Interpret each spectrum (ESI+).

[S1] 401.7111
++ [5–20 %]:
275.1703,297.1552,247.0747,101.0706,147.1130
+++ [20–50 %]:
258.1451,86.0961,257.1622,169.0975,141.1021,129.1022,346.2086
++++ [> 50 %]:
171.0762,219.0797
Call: Small ions: 171.0762 C7H11N2O3+, 147.1130 C6H15N2O2+, 141.1021 C7H13N2O+, 129.1022 C6H13N2O+, 101.0706 C4H9N2O+, 86.0961 C5H12N+. Often a marker: 86.0961 (leucine or isoleucine immonium); isomers are possible. Observed at 181 s.

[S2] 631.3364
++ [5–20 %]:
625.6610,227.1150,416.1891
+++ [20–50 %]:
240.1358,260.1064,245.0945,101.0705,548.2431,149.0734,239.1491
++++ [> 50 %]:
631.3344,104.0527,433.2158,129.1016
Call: Small ions: 129.1016 C6H13N2O+, 101.0705 C4H9N2O+. Observed at 235 s.

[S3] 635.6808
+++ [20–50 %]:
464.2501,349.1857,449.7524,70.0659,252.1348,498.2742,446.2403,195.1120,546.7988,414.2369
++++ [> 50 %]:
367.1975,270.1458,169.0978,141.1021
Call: Small ions: 141.1021 C7H13N2O+. Observed at 192 s.

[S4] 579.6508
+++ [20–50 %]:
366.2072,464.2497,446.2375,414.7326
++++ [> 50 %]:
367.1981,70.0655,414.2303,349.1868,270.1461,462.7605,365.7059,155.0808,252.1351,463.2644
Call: Small ions: 155.0808 C7H11N2O2+, 70.0655 C4H8N+. Often a marker: 70.0655 (proline immonium); isomers are possible. Observed at 191 s.

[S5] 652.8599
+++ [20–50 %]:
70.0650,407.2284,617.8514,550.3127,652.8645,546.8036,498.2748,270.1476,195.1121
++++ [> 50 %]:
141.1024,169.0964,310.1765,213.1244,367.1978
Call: Small ions: 141.1024 C7H13N2O+, 70.0650 C4H8N+. Often a marker: 70.0650 (proline immonium); isomers are possible. Observed at 186 s.

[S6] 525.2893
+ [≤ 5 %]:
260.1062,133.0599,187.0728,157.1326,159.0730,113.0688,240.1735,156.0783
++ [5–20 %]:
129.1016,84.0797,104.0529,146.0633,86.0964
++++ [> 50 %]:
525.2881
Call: Small ions: 129.1016 C6H13N2O+, 86.0964 C5H12N+. Often a marker: 86.0964 (leucine or isoleucine immonium); isomers are possible. Observed at 216 s.

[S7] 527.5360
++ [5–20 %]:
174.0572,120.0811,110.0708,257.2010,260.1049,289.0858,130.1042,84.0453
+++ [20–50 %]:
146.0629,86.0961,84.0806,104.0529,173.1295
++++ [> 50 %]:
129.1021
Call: Small ions: 129.1021 C6H13N2O+, 120.0811 C8H10N+, 110.0708 C5H8N3+, 86.0961 C5H12N+, 84.0806 C5H10N+. Often a marker: 120.0811 (phenylalanine immonium), 110.0708 (histidine immonium), 86.0961 (leucine or isoleucine immonium); isomers are possible. Observed at 222 s.

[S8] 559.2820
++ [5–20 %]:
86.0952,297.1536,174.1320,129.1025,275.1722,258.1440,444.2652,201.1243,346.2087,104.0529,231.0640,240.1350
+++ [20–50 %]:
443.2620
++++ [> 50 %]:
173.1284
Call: Small ions: 173.1284 C8H17N2O2+, 129.1025 C6H13N2O+. Observed at 211 s.

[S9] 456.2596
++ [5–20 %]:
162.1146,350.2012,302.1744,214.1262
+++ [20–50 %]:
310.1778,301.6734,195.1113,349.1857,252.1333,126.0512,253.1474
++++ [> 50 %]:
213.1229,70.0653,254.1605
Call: Small ions: 70.0653 C4H8N+. Often a marker: 70.0653 (proline immonium); isomers are possible. Observed at 179 s.

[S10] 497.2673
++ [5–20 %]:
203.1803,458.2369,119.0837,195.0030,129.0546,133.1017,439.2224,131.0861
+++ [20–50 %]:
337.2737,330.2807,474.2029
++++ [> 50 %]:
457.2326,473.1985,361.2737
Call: Small ions: 129.0546 C6H9O3+. Observed at 390 s.

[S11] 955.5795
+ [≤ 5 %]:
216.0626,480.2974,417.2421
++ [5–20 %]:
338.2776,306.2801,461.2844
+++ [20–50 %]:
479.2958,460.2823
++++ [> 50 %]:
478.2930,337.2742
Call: Best ion formula, uncertain: C46H89N2O14P2+. Likely class: Glycerophospholipids. Observed at 390 s.
Peaks:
  m/z 216.0626 C5H15NO6P+
  m/z 337.2742 C21H37O3+

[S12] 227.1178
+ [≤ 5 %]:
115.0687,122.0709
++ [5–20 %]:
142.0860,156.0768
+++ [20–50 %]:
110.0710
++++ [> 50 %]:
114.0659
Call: Unknown. Observed at 16 s.

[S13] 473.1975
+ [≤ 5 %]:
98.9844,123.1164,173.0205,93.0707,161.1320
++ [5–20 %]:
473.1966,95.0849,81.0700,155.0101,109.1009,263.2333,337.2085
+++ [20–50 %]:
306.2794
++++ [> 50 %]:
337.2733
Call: Small ions: 109.1009 C8H13+, 95.0849 C7H11+, 81.0700 C6H9+. Observed at 390 s.

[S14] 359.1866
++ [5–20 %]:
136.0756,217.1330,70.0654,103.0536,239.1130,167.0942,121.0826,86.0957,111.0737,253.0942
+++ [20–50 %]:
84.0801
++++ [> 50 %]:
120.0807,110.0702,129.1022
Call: Small ions: 136.0756 C8H10NO+, 129.1022 C6H13N2O+, 120.0807 C8H10N+, 103.0536 C8H7+, 86.0957 C5H12N+, 84.0801 C5H10N+, 70.0654 C4H8N+. Often a marker: 136.0756 (tyrosine immonium), 120.0807 (phenylalanine immonium), 84.0801 (lysine or pipecolate immonium); isomers are possible. Observed at 184 s.

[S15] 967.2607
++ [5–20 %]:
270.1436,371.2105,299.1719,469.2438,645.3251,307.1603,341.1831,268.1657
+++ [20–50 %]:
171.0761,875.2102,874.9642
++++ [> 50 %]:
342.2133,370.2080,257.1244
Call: Small ions: 171.0761 C7H11N2O3+. Observed at 217 s.

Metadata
Source given for the study: food metagenome
Mass spectrometer: maXis
Preparation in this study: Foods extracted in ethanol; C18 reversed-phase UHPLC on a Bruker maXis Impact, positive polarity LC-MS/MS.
Extract: ethanol
Dose: 10x dilution
Material: food
Method: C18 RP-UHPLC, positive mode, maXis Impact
Study: FOOD Project - Plate 1
